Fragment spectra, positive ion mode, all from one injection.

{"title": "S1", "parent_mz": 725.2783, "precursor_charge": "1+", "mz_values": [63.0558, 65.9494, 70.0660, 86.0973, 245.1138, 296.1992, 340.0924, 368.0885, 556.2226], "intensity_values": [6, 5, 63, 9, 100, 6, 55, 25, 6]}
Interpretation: Low-mass fragments fit 86.0973 C5H12N+, 70.0660 C4H8N+. Elutes at 641 s.

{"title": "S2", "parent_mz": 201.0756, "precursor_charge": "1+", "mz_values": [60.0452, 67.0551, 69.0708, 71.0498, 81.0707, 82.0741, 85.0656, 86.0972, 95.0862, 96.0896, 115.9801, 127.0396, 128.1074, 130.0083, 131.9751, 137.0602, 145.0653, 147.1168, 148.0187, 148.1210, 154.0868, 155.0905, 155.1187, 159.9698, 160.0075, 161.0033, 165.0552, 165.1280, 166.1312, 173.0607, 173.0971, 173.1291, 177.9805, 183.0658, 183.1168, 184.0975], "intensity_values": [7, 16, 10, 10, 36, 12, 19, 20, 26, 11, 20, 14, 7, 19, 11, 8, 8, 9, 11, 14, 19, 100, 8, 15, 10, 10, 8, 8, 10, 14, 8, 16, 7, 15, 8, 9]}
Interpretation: Precursor loses H2O to 183.0658. Low-mass fragments fit 127.0396 C6H7O3+, 95.0862 C7H11+, 85.0656 C5H9O+, 81.0707 C6H9+, 71.0498 C4H7O+, 69.0708 C5H9+, 67.0551 C5H7+, 60.0452 C2H6NO+. Elutes at 641 s.

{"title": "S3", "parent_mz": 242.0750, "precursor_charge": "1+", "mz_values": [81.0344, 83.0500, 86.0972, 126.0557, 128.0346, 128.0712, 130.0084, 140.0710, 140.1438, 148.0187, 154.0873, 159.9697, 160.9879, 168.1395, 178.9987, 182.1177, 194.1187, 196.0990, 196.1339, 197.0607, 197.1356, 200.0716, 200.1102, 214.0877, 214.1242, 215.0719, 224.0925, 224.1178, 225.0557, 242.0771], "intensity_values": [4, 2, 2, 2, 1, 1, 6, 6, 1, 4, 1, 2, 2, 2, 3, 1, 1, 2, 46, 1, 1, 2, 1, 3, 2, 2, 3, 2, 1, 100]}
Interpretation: Unassigned. Elutes at 642 s.

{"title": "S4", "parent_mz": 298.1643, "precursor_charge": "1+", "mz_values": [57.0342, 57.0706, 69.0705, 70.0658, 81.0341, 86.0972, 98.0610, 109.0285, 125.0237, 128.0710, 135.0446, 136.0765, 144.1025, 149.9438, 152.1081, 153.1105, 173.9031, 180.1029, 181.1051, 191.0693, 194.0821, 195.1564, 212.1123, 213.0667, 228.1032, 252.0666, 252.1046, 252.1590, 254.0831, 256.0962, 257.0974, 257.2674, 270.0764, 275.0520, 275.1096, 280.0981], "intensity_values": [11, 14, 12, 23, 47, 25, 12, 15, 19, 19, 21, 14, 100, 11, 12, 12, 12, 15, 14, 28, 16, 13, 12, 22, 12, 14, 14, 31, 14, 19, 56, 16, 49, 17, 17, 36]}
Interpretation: Best ion formula, uncertain: C15H24NO5+. Elutes at 643 s.

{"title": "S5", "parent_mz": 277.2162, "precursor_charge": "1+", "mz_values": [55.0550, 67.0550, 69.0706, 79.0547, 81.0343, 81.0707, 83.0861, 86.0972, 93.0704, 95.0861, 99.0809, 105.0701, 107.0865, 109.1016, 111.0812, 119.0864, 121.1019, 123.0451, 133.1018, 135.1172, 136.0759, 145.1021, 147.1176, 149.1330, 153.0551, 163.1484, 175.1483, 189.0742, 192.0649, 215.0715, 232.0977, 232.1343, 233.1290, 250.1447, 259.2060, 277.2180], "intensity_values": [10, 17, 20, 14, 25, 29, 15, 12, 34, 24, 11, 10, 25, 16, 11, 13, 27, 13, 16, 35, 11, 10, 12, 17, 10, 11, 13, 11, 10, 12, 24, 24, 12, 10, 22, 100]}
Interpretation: Precursor loses H2O to 259.2060. Low-mass fragments fit 163.1484 C12H19+, 149.1330 C11H17+, 147.1176 C11H15+, 145.1021 C11H13+, 135.1172 C10H15+, 133.1018 C10H13+, 123.0451 C7H7O2+, 121.1019 C9H13+, 119.0864 C9H11+, 111.0812 C7H11O+, 109.1016 C8H13+, 107.0865 C8H11+, 105.0701 C8H9+, 99.0809 C6H11O+, 95.0861 C7H11+, 93.0704 C7H9+, 86.0972 C5H12N+, 83.0861 C6H11+, 81.0707 C6H9+, 81.0343 C5H5O+, 79.0547 C6H7+, 69.0706 C5H9+, 67.0550 C5H7+, 55.0550 C4H7+. Elutes at 643 s.

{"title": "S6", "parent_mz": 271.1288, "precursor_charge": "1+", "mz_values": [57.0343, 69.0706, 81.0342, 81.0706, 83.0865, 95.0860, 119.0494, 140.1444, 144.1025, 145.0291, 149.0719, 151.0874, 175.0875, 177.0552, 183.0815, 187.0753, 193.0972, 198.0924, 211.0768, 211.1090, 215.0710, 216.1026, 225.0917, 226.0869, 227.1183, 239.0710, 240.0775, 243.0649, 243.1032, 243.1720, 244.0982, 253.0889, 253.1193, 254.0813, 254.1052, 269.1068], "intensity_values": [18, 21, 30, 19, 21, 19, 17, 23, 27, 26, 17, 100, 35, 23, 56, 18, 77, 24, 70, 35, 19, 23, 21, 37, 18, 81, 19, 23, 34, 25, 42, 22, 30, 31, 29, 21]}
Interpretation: Likely formula C12H18N2O5 ([M+H]+, ion C12H19N2O5+). Elutes at 644 s.

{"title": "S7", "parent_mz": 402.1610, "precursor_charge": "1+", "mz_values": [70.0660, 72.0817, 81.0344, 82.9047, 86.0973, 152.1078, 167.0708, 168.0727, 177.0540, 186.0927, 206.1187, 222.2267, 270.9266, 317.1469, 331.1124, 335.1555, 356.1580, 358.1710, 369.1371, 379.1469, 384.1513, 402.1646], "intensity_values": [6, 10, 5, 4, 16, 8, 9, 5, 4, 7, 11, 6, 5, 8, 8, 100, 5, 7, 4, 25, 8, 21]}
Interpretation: Low-mass fragments fit 152.1078 C9H14NO+, 86.0973 C5H12N+, 72.0817 C4H10N+, 70.0660 C4H8N+. Ranked ion formulas (unconfirmed): C18H29ClN3O3S+ (score 0.09, explains 77%). Elutes at 644 s.

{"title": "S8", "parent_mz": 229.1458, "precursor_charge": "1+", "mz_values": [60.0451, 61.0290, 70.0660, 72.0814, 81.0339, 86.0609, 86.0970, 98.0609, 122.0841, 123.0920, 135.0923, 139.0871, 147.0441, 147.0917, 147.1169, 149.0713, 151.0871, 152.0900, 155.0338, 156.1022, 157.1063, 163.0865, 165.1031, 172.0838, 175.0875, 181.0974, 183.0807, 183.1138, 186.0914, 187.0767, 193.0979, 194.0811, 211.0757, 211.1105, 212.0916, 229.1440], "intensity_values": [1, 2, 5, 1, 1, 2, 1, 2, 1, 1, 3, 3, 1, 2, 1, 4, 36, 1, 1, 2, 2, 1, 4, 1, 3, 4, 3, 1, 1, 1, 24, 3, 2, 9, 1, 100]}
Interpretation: Low-mass fragments fit 135.0923 C8H11N2+, 70.0660 C4H8N+. Elutes at 644 s.

{"title": "S9", "parent_mz": 276.0862, "precursor_charge": "1+", "mz_values": [69.0709, 81.0343, 86.0970, 95.0494, 108.0451, 121.1007, 136.1002, 137.1078, 138.1114, 147.0919, 160.0761, 163.0759, 168.0298, 188.0713, 188.1089, 189.0755, 194.0458, 195.0297, 200.1503, 202.0879, 216.0686, 216.1025, 230.0824, 230.1180, 230.1385, 232.0679, 233.1263, 234.0765, 234.1161, 240.0678, 248.1298, 254.0974, 258.0776, 258.1088, 258.1367, 276.0878], "intensity_values": [6, 14, 11, 6, 24, 5, 13, 34, 42, 11, 7, 71, 5, 100, 6, 6, 15, 26, 5, 5, 5, 15, 12, 25, 10, 7, 8, 8, 6, 6, 14, 8, 26, 11, 10, 57], "assignment": ["C5H9+", "C5H5O+ (C9H9NO4 lost)", "", "C6H7O+ (C8H7NO4 lost)", "C6H6NO+ (C8H8O4 lost)", "", "", "", "", "", "C10H10NO+ (C4H4O4 lost)", "C10H11O2+ (C4H3NO3 lost)", "C7H6NO4+ (C7H8O lost)", "C11H10NO2+ (C3H4O3 lost)", "", "", "C9H8NO4+ (C5H6O lost)", "C9H7O5+ (C5H7N lost)", "", "C12H12NO2+ (C2H2O3 lost)", "", "", "C13H12NO3+ (CH2O2 lost)", "", "", "", "", "C12H12NO4+ (C2H2O lost)", "", "", "", "", "C14H12NO4+ (H2O lost)", "", "", "C14H14NO5+ precursor"]}
Interpretation: Best ion formula, uncertain: C14H14NO5+. Estimated probability 0.66. Elutes at 645 s.
Chance of each structure for C14H13NO5 [M+H]+: 0.11 5-[3-(furan-2-yl)propanoylamino]-2-hydroxybenzoic acid, O=C(CCc1ccco1)Nc1ccc(O)c(C(=O)O)c1; 0.89 other

{"title": "S10", "parent_mz": 273.1229, "precursor_charge": "1+", "mz_values": [69.0709, 81.0341, 86.0973, 91.0545, 95.0131, 98.0972, 120.0815, 131.0488, 132.0812, 146.0601, 149.0595, 160.0753, 170.0971, 171.0807, 177.1030, 182.0968, 188.1431, 189.1032, 190.9443, 200.1424, 203.0696, 205.0982, 208.9555, 213.0897, 216.1028, 217.0987, 227.1178, 228.0656, 228.1028, 231.0651, 245.1655, 246.1117, 255.0650, 255.1119, 256.0952, 273.1234], "intensity_values": [25, 9, 44, 11, 9, 35, 29, 13, 37, 10, 14, 11, 43, 14, 11, 12, 8, 65, 11, 10, 10, 46, 31, 8, 100, 18, 11, 10, 61, 15, 85, 9, 12, 18, 32, 34], "assignment": ["C5H9+", "C5H5O+ (C10H12N2O2 lost)", "C5H12N+ (C10H5NO3 lost)", "C7H7+ (C8H10N2O3 lost)", "C5H3O2+ (C10H14N2O lost)", "C6H12N+ (C9H5NO3 lost)", "C8H10N+ (C7H7NO3 lost)", "C9H7O+ (C6H10N2O2 lost)", "C9H10N+ (C6H7NO3 lost)", "C9H8NO+ (C6H9NO2 lost)", "C9H9O2+ (C6H8N2O lost)", "", "C12H12N+ (C3H5NO3 lost)", "C12H11O+ (C3H6N2O2 lost)", "C10H13N2O+ (C5H4O2 lost)", "C13H12N+ (C2H5NO3 lost)", "", "C11H13N2O+ (C4H4O2 lost)", "", "", "", "C11H13N2O2+ (C4H4O lost)", "", "", "C13H14NO2+ (C2H3NO lost)", "C12H13N2O2+ (C3H4O lost)", "", "C13H10NO3+ (C2H7N lost)", "C14H14NO2+ (CH3NO lost)", "", "", "", "", "", "", "C15H17N2O3+ precursor"]}
Interpretation: Best ion formula, uncertain: C15H17N2O3+. Estimated probability 0.85. Elutes at 645 s.

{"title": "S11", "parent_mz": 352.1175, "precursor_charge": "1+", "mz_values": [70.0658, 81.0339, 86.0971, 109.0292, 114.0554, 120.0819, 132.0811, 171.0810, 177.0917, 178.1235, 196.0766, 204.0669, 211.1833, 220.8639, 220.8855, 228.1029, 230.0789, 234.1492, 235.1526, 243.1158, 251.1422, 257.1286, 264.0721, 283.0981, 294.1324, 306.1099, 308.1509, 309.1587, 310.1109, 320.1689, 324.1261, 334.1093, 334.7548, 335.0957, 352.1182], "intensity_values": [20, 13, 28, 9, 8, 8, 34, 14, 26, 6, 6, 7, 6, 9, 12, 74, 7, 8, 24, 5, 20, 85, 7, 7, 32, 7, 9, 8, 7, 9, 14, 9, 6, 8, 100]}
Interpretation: Precursor loses H2O to 334.1093. Low-mass fragments fit 132.0811 C9H10N+, 120.0819 C8H10N+, 114.0554 C5H8NO2+, 109.0292 C6H5O2+, 86.0971 C5H12N+, 81.0339 C5H5O+, 70.0658 C4H8N+. Elutes at 646 s.

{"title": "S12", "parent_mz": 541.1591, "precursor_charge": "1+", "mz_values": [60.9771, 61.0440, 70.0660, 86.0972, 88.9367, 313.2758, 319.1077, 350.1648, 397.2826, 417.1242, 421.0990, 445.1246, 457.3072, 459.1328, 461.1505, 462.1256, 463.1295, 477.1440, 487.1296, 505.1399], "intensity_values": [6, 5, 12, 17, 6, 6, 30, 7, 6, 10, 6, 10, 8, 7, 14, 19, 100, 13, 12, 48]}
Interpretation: Precursor loses 2 H2O to 505.1399, 3 H2O to 487.1296, CH2O2 + H2O to 477.1440. Low-mass fragments fit 86.0972 C5H12N+, 70.0660 C4H8N+. Elutes at 647 s.

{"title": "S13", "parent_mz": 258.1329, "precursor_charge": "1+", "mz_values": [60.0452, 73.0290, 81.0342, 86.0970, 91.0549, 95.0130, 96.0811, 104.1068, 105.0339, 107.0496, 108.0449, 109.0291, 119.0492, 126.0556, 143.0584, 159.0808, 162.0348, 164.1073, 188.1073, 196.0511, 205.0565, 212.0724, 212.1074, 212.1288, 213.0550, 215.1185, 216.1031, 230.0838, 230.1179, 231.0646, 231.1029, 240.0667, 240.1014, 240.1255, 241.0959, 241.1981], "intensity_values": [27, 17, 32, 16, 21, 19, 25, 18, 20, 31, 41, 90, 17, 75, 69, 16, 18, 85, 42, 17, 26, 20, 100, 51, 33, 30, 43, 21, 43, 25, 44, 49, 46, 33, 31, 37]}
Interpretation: Likely formula C12H19NO5 ([M+H]+, ion C12H20NO5+). Elutes at 648 s.

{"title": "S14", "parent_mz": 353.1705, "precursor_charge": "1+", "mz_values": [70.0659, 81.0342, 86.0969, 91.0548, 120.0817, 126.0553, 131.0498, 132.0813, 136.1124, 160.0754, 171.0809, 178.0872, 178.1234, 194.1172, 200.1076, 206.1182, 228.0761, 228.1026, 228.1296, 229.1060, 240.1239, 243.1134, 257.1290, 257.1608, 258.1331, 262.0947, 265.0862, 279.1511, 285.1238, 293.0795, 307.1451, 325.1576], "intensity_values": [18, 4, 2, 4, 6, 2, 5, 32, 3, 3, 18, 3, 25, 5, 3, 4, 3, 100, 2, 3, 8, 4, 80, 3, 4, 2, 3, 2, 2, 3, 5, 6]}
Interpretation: Reads as metal adduct ion. Estimated probability 0.52. Elutes at 648 s.

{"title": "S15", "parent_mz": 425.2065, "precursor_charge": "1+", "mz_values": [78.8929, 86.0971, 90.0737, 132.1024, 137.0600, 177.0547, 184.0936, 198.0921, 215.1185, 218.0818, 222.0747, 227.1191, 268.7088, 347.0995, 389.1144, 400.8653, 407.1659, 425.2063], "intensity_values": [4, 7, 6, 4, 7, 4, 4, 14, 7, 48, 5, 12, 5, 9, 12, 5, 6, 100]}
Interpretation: Low-mass fragments fit 132.1024 C6H14NO2+, 86.0971 C5H12N+. Ranked ion formulas (unconfirmed): C24H29N2O5+ (score 0.39, explains 50%). Elutes at 649 s.

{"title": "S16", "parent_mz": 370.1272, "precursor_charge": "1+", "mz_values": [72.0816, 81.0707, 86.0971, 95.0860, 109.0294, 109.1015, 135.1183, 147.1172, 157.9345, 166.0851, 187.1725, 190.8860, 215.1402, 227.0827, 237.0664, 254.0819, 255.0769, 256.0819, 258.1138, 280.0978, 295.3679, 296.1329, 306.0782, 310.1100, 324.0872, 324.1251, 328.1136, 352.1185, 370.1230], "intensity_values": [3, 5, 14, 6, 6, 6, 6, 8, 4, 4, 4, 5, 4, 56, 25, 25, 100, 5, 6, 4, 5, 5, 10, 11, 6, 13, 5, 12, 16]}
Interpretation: Precursor loses H2O to 352.1185. Low-mass fragments fit 147.1172 C11H15+, 109.1015 C8H13+, 109.0294 C6H5O2+, 95.0860 C7H11+, 86.0971 C5H12N+. Elutes at 649 s.

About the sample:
Source given for the study: cereal vinegar sediment (food)
Mass spectrometer: Q Exactive HF-X
Sample: extract: 80% methanol; material: cereal vinegar sediment; method: positive mode, HSS T3, Q Exactive HF-X
Study: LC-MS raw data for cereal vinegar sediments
